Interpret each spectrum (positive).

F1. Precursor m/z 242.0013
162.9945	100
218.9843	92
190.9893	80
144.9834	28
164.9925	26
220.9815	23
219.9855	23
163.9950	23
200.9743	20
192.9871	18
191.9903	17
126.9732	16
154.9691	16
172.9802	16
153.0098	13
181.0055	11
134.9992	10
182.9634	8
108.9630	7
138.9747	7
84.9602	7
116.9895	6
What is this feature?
Likely inorganic or metal-containing ion. Confidence 0.80. Eluted at 0.2 min.

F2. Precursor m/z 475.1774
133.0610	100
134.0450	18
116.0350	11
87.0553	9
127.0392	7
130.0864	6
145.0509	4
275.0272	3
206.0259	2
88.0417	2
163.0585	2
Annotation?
Small ions: 116.0350 C4H6NO3+, 87.0553 C3H7N2O+. Eluted at 0.3 min.

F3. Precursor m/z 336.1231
116.0169	100	C4H6NOS+
144.0116	99	C5H6NO2S+
104.0708	92	C4H10NO2+
142.0322	80	C6H8NOS+
130.0502	59	C5H8NO3+
190.0540	52	C7H12NO3S+
76.0221	48	C2H6NS+
84.0452	47	C4H6NO+
233.0600	38	C8H13N2O4S+
207.0799	30	C7H15N2O3S+
187.0540	23	C7H11N2O2S+
170.0283	22	C7H8NO2S+
215.0497	15	C8H11N2O3S+
161.0382	10	C5H9N2O2S+
141.0493	8	C6H9N2S+
273.0919	8	C11H17N2O4S+
114.0379	7	C5H8NS+
88.0218	6	C3H6NS+
199.0546	6	C8H11N2O2S+
319.0975	6	C12H19N2O6S+
117.0195	6
102.0554	5	C4H8NO2+
What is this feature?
[M+H]+ of C12H21N3O6S; probably Glutathione ethyl ester, CCOC(=O)CNC(=O)C(CS)NC(=O)CCC(N)C(=O)O or a near isomer. Class: Carboxylic acids and derivatives. Confidence 0.78. Eluted at 0.7 min.
Possible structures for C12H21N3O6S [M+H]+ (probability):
Glutathione ethyl ester, CCOC(=O)CNC(=O)C(CS)NC(=O)CCC(N)C(=O)O, p=0.78
something else, p=0.22

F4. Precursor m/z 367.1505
188.0713	100	C11H10NO2+
146.0600	83	C9H8NO+
144.0803	40	C10H10N+
229.0979	32	C13H13N2O2+
156.0821	31	C11H10N+
332.1149	27	C17H18NO6+
130.0644	25
183.0911	18
132.0829	16
218.0646	16
303.1343	15	C16H19N2O4+
203.0516	14
170.0608	14	C11H8NO+
172.0609	13	C7H10NO4+
168.0829	12
118.0653	12	C8H8N+
349.1410	11	C17H21N2O6+
189.0734	11
202.0778	10
276.1230	9	C15H18NO4+
184.0781	8
258.1149	7
Which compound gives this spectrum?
Likely 1-beta-D-Glucopyranosyl-L-tryptophan, NC(Cc1cn(C2OC(CO)C(O)C(O)C2O)c2ccccc12)C(=O)O (C17H22N2O7, [M+H]+). Class: Nucleoside and nucleotide analogues. Confidence 0.71. Eluted at 0.9 min.
Possible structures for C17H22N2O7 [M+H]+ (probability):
1-beta-D-Glucopyranosyl-L-tryptophan, NC(Cc1cn(C2OC(CO)C(O)C(O)C2O)c2ccccc12)C(=O)O, p=0.71
Tryptophan 2-C-mannoside, NC(Cc1c(C2OC(CO)C(O)C(O)C2O)[nH]c2ccccc12)C(=O)O, p=0.09
something else, p=0.20

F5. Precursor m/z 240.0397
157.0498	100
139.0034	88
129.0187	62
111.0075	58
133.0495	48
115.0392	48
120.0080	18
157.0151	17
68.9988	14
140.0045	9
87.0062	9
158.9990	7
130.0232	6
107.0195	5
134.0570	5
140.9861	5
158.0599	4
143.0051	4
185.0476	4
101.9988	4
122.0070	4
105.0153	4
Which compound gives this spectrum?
Small ions: 111.0075 C5H3O3+. Eluted at 0.9 min.

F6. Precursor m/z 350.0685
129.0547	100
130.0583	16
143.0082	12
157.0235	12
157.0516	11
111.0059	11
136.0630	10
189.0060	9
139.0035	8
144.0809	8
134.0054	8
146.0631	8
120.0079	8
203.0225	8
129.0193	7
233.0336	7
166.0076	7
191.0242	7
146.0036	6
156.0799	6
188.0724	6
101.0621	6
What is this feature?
Small ions: 144.0809 C10H10N+, 129.0193 C5H5O4+. Eluted at 0.9 min.

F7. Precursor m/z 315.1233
149.0609	100	C9H9O2+
105.0334	36	C7H5O+ benzoyl
196.0544	32
185.0383	31
139.0333	16
196.0078	10
270.0941	10
167.0281	7
95.0485	6
What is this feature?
Likely Diethylene glycol dibenzoate, O=C(OCCOCCOC(=O)c1ccccc1)c1ccccc1 (C18H18O5, [M+H]+). Confidence 0.71. Eluted at 1.0 min.
Possible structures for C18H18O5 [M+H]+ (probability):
Diethylene glycol dibenzoate, O=C(OCCOCCOC(=O)c1ccccc1)c1ccccc1, p=0.71
something else, p=0.29

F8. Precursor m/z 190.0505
162.0557	100	C9H8NO2+
144.0452	19	C9H6NO+
116.0509	13	C8H6N+
121.0298	6	C7H5O2+
151.0021	6
98.9751	5
163.0605	4
What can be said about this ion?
Likely Kynurenic acid, O=C(O)c1cc(=O)c2ccccc2[nH]1 (C10H7NO3, [M+H]+). Class: Quinolines and derivatives. Confidence 0.79. Eluted at 1.4 min.
Possible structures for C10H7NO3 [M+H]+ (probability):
Kynurenic acid, O=C(O)c1cc(=O)c2ccccc2[nH]1, p=0.79
8-hydroxy-2-quinolinecarboxylic acid, O=C(O)c1ccc2cccc(O)c2n1, p=0.05
something else, p=0.16

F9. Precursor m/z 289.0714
139.0403	100	C7H7O3+
123.0443	98	C7H7O2+
135.0445	29	C8H7O2+
161.0600	26	C10H9O2+
147.0435	20
151.0391	12	C8H7O3+
179.0682	12
149.0223	11
231.0645	11
165.0566	9
163.0389	8	C9H7O3+
137.0238	7	C7H5O3+
124.0455	7
155.0688	7
111.0451	7	C6H7O2+
207.0649	7	C11H11O4+
190.9651	6
136.0509	5
213.0563	5	C13H9O3+
177.0487	5
131.0503	4	C9H7O+
137.0569	4
Annotation?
Tentative composition C15H13O6+. The call may need more than this one scan. Confidence 0.76. Eluted at 1.6 min.
Possible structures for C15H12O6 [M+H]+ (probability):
O=C1Cc2c(O)cc(O)cc2OC1c1ccc(O)c(O)c1, p=0.10
2-(3,4-dihydroxyphenyl)-4H-chromene-4,5,7-triol, Oc1cc(O)c2c(c1)OC(c1ccc(O)c(O)c1)=CC2O, p=0.04
something else, p=0.86

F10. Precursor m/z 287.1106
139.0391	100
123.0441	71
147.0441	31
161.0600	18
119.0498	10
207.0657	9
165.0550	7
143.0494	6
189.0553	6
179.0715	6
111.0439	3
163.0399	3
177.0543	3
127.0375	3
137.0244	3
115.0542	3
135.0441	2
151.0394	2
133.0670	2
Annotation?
Tentative formulas, best first: C11H20NaO7+ (95% of fragment height). Eluted at 1.8 min.

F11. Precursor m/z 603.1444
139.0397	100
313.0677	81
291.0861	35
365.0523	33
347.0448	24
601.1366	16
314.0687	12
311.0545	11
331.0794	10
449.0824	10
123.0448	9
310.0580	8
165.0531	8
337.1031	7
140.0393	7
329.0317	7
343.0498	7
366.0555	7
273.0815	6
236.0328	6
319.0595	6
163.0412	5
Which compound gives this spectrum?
Small ions: 139.0397 C7H7O3+, 123.0448 C7H7O2+. Eluted at 1.8 min.

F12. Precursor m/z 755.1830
291.0865	100	C15H15O6+
139.0392	64	C7H7O3+
165.0555	21	C9H9O3+
123.0449	16	C7H7O2+
292.0887	12
207.0657	6	C11H11O4+
140.0435	6
147.0437	4	C9H7O2+
273.0802	3
289.0762	2
163.0400	2
293.0941	2
123.0228	2
463.0541	2
Best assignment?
Tentative composition C36H35O18+. Class: Flavonoids. Confidence 0.63. Eluted at 1.8 min.

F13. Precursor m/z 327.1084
147.0452	100	C9H7O2+
165.0550	34	C9H9O3+
119.0488	11	C8H7O+
148.0475	7
166.0601	3
Which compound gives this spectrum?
[M+H]+ of C15H18O8; probably Coumaroyl Hexoside, O=C(C=Cc1ccc(O)cc1)OC1OC(CO)C(O)C(O)C1O or a near isomer. Class: Cinnamic acids and derivatives. Confidence 0.80. Eluted at 2.2 min.
Possible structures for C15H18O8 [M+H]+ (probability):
Coumaroyl Hexoside, O=C(C=Cc1ccc(O)cc1)OC1OC(CO)C(O)C(O)C1O, p=0.33
O=C(O)C=Cc1ccc(OC2OC(CO)C(O)C(O)C2O)cc1, p=0.07
O=C(C=Cc1ccccc1O)OC1OC(CO)C(O)C(O)C1O, p=0.04
O=C(C=Cc1ccc(O)cc1)OCC1OC(O)C(O)C(O)C1O, p=0.03
O=c1ccc2c(o1)CC(OC1OC(CO)C(O)C(O)C1O)C=C2, p=0.03
something else, p=0.50

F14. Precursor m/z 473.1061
293.0436	100	C15H10NaO5+
271.0605	58	C15H11O5+
455.0970	31	C21H20NaO10+
473.1058	23	C21H22NaO11+ (precursor)
311.0570	21	C17H11O6+
294.0422	17
456.0978	8
323.1227	6
310.0419	5
272.0654	5
281.0917	4
295.0374	4
457.1043	4
324.1171	4
341.1256	4
Best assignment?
Likely formula C21H22O11 ([M+Na]+, ion C21H22NaO11+). Confidence 0.82. Eluted at 3.2 min.

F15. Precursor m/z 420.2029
151.0752	100	C9H11O2+
119.0500	75	C8H7O+
147.0447	70	C9H7O2+
137.0608	62	C8H9O2+
179.0695	50
309.1141	39	C19H17O4+
161.0599	32	C10H9O2+
287.0558	27
205.0861	17	C12H13O3+
105.0377	13
150.0690	13	C9H10O2+•
149.0608	12	C9H9O2+
367.2453	11
151.0353	10
162.0683	10
193.0837	10
91.0543	10	C7H7+
159.0781	10
283.6964	9
123.0456	9
310.1144	9
120.0538	9
Best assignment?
Tentative composition C22H30NO7+. Confidence 0.81. Eluted at 3.4 min.

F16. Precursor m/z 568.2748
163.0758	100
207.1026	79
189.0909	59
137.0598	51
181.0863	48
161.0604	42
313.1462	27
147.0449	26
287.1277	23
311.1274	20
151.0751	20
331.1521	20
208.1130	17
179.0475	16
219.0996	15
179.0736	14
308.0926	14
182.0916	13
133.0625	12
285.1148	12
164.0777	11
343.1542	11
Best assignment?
Tentative formulas, best first: C26H43NNaO11+ (95% of fragment height). Eluted at 3.4 min.

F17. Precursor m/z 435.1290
271.0606	100	C15H11O5+
272.0640	18
139.0396	13	C7H7O3+
273.0747	11
123.0443	6	C7H7O2+
151.0399	6	C8H7O3+
119.0500	5	C8H7O+
245.0829	4	C14H13O4+
147.0460	3
127.0402	3
107.0497	3
85.0293	3
255.0652	2
161.0604	2
97.0276	2
What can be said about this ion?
Likely formula C21H22O10 ([M+H]+, ion C21H23O10+). Confidence 0.79. Eluted at 3.5 min.

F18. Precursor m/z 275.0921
131.0492	100	C9H7O+
139.0394	73	C7H7O3+
107.0492	50	C7H7O+
103.0552	40	C8H7+
149.0596	29	C9H9O2+
123.0455	24	C7H7O2+
142.0318	23
119.0498	14	C8H7O+
145.0650	14	C10H9O+
147.0441	12	C9H7O2+
95.0502	12	C6H7O+
161.0597	10	C10H9O2+
151.0371	9
133.0609	9
121.0681	8
149.0270	7
157.0631	7
191.0718	7	C11H11O3+
111.0451	6	C6H7O2+
91.0552	5	C7H7+
163.0772	5
191.0212	5
What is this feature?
Tentatively Afzelechin, Oc1ccc(C2Oc3cc(O)cc(O)c3CC2O)cc1 (C15H14O5, [M+H]+). Class: Flavonoids. Confidence 0.67. Eluted at 3.5 min.
Possible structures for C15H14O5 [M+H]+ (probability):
Afzelechin, Oc1ccc(C2Oc3cc(O)cc(O)c3CC2O)cc1, p=0.67
Apiforol, Oc1ccc(C2CC(O)c3c(O)cc(O)cc3O2)cc1, p=0.04
Luteoliflavan, Oc1cc(O)c2c(c1)OC(c1ccc(O)c(O)c1)CC2, p=0.04
something else, p=0.25

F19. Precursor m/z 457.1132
295.0607	100	C17H11O5+
296.0631	24
457.1112	11	C21H22NaO10+ (precursor)
297.0659	5
219.0184	3
271.0610	2
Best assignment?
Likely formula C21H22O10 ([M+Na]+, ion C21H22NaO10+). Another ion of the same compound would help confirm this. Confidence 0.72. Eluted at 3.5 min.

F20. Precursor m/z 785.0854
277.0352	100	C13H9O7+
278.0381	15
303.0143	12
259.0245	4
785.0824	3	C34H25O22+ (precursor)
321.0219	2
What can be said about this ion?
Likely formula C34H24O22 ([M+H]+, ion C34H25O22+). Class: Tannins. Confidence 0.98. Eluted at 3.5 min.
Possible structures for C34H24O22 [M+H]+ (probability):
Pedunculagin, O=C1OCC2OC(O)C3OC(=O)c4cc(O)c(O)c(O)c4-c4c(cc(O)c(O)c4O)C(=O)OC3C2OC(=O)c2cc(O)c(O)c(O)c2-c2c1cc(O)c(O)c2O, p=0.30
something else, p=0.70

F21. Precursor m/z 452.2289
189.0923	100	C12H13O2+
163.0764	80	C10H11O2+
161.0605	74	C10H9O2+
207.1028	61	C12H15O3+
167.0707	55	C9H11O3+
181.0867	49	C10H13O3+
177.0554	33	C10H9O3+
191.0715	30	C11H11O3+
209.0804	27
149.0605	26	C9H9O2+
192.0779	21	C11H12O3+•
180.0788	20	C10H12O3+•
341.1390	19	C20H21O5+
161.0973	13	C11H13O+
164.0799	13
190.0951	12
107.0502	11	C7H7O+
361.1642	11	C20H25O6+
210.0872	11
121.0656	10	C8H9O+
123.0450	10	C7H7O2+
179.0697	9
Annotation?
Likely formula C23H30O8 ([M+NH4]+, ion C23H34NO8+). Confidence 0.71. Eluted at 3.6 min.

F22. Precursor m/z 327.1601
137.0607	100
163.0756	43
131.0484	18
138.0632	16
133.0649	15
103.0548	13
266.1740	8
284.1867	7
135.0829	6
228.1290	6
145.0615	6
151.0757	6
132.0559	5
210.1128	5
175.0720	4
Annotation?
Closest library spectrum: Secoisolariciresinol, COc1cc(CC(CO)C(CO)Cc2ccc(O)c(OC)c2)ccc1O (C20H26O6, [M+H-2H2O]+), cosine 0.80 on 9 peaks; too weak to name it. Small ions: 137.0607 C8H9O2+, 132.0559 C7H6N3+, 103.0548 C8H7+. Eluted at 3.7 min.

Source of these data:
Source given for the study: food metagenome
Acquired on: maXis
Material: Strawberries_raw
Data set: Qemistree Food data set with inputs
Keywords: food, metabolome, Global FoodOmics
Accession: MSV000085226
